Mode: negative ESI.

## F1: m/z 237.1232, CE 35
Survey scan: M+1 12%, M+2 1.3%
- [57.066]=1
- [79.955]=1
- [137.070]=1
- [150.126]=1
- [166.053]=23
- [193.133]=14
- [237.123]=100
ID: Tentative composition C12H17N2O3-. Observed at 1449 s.

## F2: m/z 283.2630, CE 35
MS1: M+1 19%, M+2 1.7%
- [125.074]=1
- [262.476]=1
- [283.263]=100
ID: Tentative composition C18H35O2-. A better scan would help confirm this. Observed at 1450 s.

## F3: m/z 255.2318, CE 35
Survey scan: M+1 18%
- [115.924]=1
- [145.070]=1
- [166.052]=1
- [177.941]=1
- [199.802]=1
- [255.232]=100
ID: Tentative composition C16H31O2-. Observed at 1453 s.

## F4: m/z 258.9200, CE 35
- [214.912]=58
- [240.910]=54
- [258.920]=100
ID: Reads as inorganic or metal-containing ion. Confidence 0.80. Observed at 1457 s.

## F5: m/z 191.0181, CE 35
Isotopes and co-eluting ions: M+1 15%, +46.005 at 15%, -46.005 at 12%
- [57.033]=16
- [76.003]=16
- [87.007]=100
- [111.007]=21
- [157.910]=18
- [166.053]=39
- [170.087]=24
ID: Tentative composition C6H7O7-. Much of the strong signal is not assigned to this ion. Observed at 1457 s.

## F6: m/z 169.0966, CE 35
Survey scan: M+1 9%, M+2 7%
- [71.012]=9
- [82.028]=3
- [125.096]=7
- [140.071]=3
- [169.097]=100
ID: Composition C8H13N2O2-; not identified further. A better scan would help confirm this. Observed at 1464 s.

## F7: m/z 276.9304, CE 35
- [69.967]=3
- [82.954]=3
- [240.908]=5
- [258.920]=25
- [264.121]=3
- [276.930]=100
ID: Reads as inorganic or metal-containing ion. Confidence 0.65. Observed at 1471 s.

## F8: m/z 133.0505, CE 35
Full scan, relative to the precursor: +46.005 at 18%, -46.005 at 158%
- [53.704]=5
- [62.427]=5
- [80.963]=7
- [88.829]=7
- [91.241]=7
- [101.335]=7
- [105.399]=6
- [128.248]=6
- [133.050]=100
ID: Composition C5H9O4-; not identified further. A better scan would help confirm this. Observed at 1475 s.

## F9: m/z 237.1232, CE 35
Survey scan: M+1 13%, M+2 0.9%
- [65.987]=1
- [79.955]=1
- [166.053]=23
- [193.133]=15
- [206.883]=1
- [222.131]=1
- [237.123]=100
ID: Tentative composition C12H17N2O3-. A better scan would help confirm this. Observed at 1475 s.

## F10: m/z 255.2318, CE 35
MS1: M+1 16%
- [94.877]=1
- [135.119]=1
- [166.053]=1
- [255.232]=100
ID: Composition C16H31O2-; not identified further. Observed at 1478 s.

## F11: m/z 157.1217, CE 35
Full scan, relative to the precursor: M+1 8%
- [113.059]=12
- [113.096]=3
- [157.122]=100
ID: Composition C9H17O2-; not identified further. A better scan would help confirm this. Observed at 1486 s.

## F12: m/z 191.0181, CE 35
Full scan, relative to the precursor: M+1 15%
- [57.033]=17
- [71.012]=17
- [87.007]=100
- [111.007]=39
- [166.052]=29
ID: Tentatively Citric acid, O=C(O)CC(O)(CC(=O)O)C(=O)O (C6H8O7, [M-H]-). Much of the strong signal is not assigned to this ion. Observed at 1486 s.

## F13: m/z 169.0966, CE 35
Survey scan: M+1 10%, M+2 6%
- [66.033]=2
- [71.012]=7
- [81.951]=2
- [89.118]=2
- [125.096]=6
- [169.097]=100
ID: Tentative composition C8H13N2O2-. This spectrum alone may not be enough to confirm it. Observed at 1489 s.

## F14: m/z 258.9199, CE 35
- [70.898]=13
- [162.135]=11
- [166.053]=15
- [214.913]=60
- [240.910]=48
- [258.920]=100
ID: Reads as inorganic or metal-containing ion. A better scan would help confirm this. Confidence 0.78. Observed at 1497 s.

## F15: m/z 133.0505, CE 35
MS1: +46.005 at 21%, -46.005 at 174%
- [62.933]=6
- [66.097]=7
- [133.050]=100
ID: Tentative composition C5H9O4-. A better scan would help confirm this. Observed at 1500 s.

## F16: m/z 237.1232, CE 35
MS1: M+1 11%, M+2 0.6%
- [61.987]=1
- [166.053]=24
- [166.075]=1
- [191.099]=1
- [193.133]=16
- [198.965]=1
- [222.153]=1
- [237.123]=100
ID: Tentative composition C12H17N2O3-. A better scan would help confirm this. Observed at 1500 s.

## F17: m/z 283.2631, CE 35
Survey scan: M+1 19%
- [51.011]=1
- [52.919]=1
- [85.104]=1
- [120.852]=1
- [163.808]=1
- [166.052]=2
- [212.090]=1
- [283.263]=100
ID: Tentative composition C18H35O2-. Observed at 1500 s.

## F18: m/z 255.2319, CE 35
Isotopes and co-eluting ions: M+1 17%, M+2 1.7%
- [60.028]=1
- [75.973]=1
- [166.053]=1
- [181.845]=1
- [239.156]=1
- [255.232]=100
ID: Composition C16H31O2-; not identified further. Observed at 1504 s.

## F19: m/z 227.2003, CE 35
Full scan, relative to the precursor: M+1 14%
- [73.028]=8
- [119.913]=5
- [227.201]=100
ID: Tentative composition C14H27O2-. A better scan would help confirm this. Observed at 1508 s.

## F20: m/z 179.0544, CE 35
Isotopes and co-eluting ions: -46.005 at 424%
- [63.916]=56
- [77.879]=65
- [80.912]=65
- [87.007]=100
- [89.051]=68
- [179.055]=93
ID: Tentative composition C6H11O6-. Another ion of the same compound would help confirm this. Much of the strong signal is not assigned to this ion. Observed at 1511 s.

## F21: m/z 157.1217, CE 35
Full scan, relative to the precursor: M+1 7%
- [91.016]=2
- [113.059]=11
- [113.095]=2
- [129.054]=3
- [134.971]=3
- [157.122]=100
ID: Tentative composition C9H17O2-. A better scan would help confirm this. Observed at 1511 s.

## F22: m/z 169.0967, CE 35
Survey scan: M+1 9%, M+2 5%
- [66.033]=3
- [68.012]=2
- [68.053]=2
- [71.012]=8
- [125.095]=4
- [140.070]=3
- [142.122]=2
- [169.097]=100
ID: Composition C8H13N2O2-; not identified further. A better scan would help confirm this. Observed at 1515 s.

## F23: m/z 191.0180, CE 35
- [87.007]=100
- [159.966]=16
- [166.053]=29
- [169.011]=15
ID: Composition C6H7O7-; not identified further. A better scan would help confirm this. Much of the strong signal is not assigned to this ion. Observed at 1518 s.

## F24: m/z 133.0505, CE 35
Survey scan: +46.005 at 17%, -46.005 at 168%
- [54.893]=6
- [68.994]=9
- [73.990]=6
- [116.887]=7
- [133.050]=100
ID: Tentative composition C5H9O4-. Observed at 1525 s.

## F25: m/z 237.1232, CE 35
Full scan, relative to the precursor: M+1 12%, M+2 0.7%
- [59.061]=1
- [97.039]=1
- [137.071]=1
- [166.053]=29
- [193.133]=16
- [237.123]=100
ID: Tentative composition C12H17N2O3-. A better scan would help confirm this. Observed at 1525 s.

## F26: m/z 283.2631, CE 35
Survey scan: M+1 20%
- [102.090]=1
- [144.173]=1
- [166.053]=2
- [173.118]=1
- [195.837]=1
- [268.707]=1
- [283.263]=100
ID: Tentative composition C18H35O2-. Observed at 1526 s.

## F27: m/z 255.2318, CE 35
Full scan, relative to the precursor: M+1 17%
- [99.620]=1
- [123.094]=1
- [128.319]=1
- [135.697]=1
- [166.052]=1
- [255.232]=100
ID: Composition C16H31O2-; not identified further. A better scan would help confirm this. Observed at 1529 s.

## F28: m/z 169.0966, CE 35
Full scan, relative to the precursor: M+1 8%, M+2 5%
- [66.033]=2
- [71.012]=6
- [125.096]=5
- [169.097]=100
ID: Tentative composition C8H13N2O2-. This spectrum alone may not be enough to confirm it. Observed at 1540 s.

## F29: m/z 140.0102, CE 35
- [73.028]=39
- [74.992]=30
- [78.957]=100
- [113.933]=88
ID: Reads as inorganic or metal-containing ion. Confidence 0.80. The spectrum may be mixed. Observed at 1547 s.

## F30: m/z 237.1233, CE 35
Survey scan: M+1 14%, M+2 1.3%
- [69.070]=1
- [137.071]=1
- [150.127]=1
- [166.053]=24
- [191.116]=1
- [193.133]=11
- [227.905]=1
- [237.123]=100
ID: Tentative composition C12H17N2O3-. Observed at 1550 s.

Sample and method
Organism: Mus musculus
MS platform: Thermo Q Exactive Orbitrap
Material: fetal brain
Genotype: Akita diabetic dam
Health: diabetic pregnancy (hyperglycemic)
Time: embryonic day 18
Treatment: 13C-glucose infusion of dam for 3 hours
Sample: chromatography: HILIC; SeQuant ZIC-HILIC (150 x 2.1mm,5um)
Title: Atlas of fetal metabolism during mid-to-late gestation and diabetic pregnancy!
